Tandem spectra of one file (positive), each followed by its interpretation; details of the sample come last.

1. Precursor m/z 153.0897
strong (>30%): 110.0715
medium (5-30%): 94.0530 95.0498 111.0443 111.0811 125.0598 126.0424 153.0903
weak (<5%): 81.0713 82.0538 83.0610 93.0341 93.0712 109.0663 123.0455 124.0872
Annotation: C9H13O2+; most likely C9H12O2 as [M+H]+. No structure assigned. Retention 0.4 min.

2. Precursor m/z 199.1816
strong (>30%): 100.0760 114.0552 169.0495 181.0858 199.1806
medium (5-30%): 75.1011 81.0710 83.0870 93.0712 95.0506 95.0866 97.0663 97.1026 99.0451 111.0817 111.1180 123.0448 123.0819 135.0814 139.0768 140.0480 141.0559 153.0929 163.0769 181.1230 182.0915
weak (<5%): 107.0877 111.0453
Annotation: Low-mass fragments fit 100.0760 C5H10NO+. Retention 0.5 min.

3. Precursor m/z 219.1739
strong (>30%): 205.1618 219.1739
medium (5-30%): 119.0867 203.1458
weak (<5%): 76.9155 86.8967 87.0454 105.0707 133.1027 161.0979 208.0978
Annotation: Tentative composition C15H23O+. Retention 0.5 min.

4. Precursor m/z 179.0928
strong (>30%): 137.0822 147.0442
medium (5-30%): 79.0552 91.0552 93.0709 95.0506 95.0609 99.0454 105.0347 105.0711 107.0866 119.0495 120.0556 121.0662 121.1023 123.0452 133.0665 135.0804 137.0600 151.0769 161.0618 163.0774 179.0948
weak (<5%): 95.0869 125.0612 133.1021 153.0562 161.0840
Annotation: Composition C8H11N4O+; not identified further. This ion alone may not settle the call. Retention 0.5 min.

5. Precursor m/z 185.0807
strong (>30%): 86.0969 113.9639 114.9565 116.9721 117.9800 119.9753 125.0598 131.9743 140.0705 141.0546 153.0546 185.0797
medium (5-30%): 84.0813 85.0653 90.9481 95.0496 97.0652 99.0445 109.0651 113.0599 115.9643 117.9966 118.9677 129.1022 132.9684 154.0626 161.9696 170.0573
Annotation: Neutral losses: CH4O to 153.0546, C2H4O2 to 125.0598. Low-mass fragments fit 125.0598 C7H9O2+, 113.0599 C6H9O2+, 109.0651 C7H9O+, 99.0445 C5H7O2+, 97.0652 C6H9O+, 95.0496 C6H7O+, 85.0653 C5H9O+. Retention 0.5 min.

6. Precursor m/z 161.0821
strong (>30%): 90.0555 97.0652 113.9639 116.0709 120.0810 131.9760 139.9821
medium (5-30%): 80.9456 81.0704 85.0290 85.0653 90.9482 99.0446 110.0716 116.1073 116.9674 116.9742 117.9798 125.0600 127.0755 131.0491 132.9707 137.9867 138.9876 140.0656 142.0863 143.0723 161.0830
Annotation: Composition C8H9N4+; not identified further. A better scan would help confirm this. Much of the strong signal is not assigned to this ion. Retention 0.5 min.

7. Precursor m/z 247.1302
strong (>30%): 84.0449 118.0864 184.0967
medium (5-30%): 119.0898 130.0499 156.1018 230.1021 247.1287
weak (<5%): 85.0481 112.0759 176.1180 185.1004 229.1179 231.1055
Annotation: Likely gamma-glutamylvaline, CC(C)C(NC(=O)CCC(N)C(=O)O)C(=O)O (C10H18N2O5, [M+H]+). Likely class: Carboxylic acids and derivatives. Retention 0.5 min.
Structure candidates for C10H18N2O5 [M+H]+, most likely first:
gamma-glutamylvaline, CC(C)C(NC(=O)CCC(N)C(=O)O)C(=O)O, p=72%
2-amino-5-[[(1S)-1-carboxybutyl]amino]-5-oxopentanoic acid, CCCC(NC(=O)CCC(N)C(=O)O)C(=O)O, p=8%
none of these, p=20%
Fragment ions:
84.0449: C4H6NO+
118.0864: C5H12NO2+ (*NC(C(=O)O)C(C)C)
130.0499: C5H8NO3+ (*C(=O)CCC(N)C(=O)O)
156.1018: C8H14NO2+
184.0967: C9H14NO3+
230.1021: C10H16NO5+
247.1287: C10H19N2O5+ (precursor)

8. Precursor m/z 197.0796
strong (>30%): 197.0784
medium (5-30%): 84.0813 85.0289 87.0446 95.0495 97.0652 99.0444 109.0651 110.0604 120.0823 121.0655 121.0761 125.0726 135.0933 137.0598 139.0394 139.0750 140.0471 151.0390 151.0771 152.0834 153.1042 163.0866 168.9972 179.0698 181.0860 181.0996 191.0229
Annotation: Neutral losses: H2O to 179.0698, C2H6O to 151.0390, C2H4O2 to 137.0598. Low-mass fragments fit 139.0394 C7H7O3+, 121.0761 C7H9N2+, 121.0655 C8H9O+, 109.0651 C7H9O+, 99.0444 C5H7O2+, 97.0652 C6H9O+, 95.0495 C6H7O+, 87.0446 C4H7O2+, 85.0289 C4H5O2+. Retention 0.5 min.

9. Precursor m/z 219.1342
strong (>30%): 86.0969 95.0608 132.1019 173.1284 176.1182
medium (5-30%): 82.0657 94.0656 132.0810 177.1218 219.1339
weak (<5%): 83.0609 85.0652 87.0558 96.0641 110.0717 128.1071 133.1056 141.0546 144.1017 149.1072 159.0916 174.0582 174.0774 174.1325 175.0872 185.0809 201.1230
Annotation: Composition C9H19N2O4+; not identified further. Likely class: Carboxylic acids and derivatives. Retention 0.5 min.
Fragment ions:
82.0657: C5H8N+
86.0969: C5H12N+
94.0656: C6H8N+
95.0608: C5H7N2+
132.1019: C6H14NO2+
173.1284: C8H17N2O2+
219.1339: C9H19N2O4+ (precursor)

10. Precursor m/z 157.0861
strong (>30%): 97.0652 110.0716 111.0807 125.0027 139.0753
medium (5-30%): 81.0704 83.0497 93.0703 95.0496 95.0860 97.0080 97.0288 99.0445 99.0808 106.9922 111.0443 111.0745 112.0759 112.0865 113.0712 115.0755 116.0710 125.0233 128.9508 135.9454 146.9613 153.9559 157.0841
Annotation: C8H13O3+; most likely C8H12O3 as [M+H]+. No structure assigned. Retention 0.5 min.

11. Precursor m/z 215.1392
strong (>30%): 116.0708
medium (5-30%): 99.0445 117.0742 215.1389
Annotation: C10H19N2O3+; most likely C10H18N2O3 as [M+H]+. No structure assigned. A better scan would help confirm this. Retention 0.5 min.
Fragment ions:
99.0445: C5H7O2+
116.0708: C5H10NO2+
215.1389: C10H19N2O3+ (precursor)

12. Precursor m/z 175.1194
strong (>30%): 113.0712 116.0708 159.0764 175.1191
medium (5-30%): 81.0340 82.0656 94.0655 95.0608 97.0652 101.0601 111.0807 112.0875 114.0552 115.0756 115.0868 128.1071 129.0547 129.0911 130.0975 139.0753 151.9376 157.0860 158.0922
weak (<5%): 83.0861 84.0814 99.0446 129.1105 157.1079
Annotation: Tentative composition C6H15N4O2+. Retention 0.6 min.
Fragment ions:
82.0656: C5H8N+
84.0814: C5H10N+
95.0608: C5H7N2+
112.0875: C5H10N3+
113.0712: C5H9N2O+
114.0552: C5H8NO2+
115.0868: C5H11N2O+
116.0708: C5H10NO2+
130.0975: C5H12N3O+
157.1079: C6H13N4O+
158.0922: C6H12N3O2+
175.1191: C6H15N4O2+ (precursor)

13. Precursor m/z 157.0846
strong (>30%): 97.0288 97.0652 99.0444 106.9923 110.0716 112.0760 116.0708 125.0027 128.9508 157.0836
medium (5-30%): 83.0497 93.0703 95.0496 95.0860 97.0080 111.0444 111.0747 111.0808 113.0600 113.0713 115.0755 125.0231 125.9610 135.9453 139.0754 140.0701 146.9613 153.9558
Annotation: Neutral losses: H2O to 139.0754. Low-mass fragments fit 116.0708 C5H10NO2+, 115.0755 C6H11O2+, 113.0713 C5H9N2O+, 113.0600 C6H9O2+, 112.0760 C6H10NO+, 111.0808 C7H11O+, 111.0444 C6H7O2+, 99.0444 C5H7O2+, 97.0652 C6H9O+, 97.0288 C5H5O2+, 95.0860 C7H11+, 95.0496 C6H7O+, 93.0703 C7H9+, 83.0497 C5H7O+. Retention 0.6 min.

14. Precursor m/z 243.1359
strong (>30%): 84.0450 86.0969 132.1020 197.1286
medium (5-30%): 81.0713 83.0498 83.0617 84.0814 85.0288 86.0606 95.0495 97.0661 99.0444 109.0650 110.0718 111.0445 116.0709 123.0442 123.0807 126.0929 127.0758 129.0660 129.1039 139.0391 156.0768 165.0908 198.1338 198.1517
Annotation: Low-mass fragments fit 139.0391 C7H7O3+, 132.1020 C6H14NO2+, 129.0660 C5H9N2O2+, 127.0758 C7H11O2+, 123.0442 C7H7O2+, 116.0709 C5H10NO2+, 111.0445 C6H7O2+, 109.0650 C7H9O+, 99.0444 C5H7O2+, 95.0495 C6H7O+, 86.0969 C5H12N+, 86.0606 C4H8NO+, 85.0288 C4H5O2+, 84.0814 C5H10N+, 84.0450 C4H6NO+, 83.0498 C5H7O+. Retention 0.7 min.

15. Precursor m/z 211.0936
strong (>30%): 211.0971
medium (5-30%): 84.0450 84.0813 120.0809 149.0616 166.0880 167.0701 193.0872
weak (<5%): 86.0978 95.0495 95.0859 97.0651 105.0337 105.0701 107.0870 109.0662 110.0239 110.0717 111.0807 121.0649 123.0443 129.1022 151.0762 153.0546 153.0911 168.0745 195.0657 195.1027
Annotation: Low-mass fragments fit 153.0546 C8H9O3+, 129.1022 C6H13N2O+, 120.0809 C8H10N+, 111.0807 C7H11O+, 97.0651 C6H9O+, 95.0859 C7H11+. Retention 0.7 min.

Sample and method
Sample origin: Homo sapiens
Acquired on: Q Exactive
Study design: Untargeted LC-MS/MS of human skin swabs collected after people interacted with public drinking fountains, as a course project.
Material: skin swab
Data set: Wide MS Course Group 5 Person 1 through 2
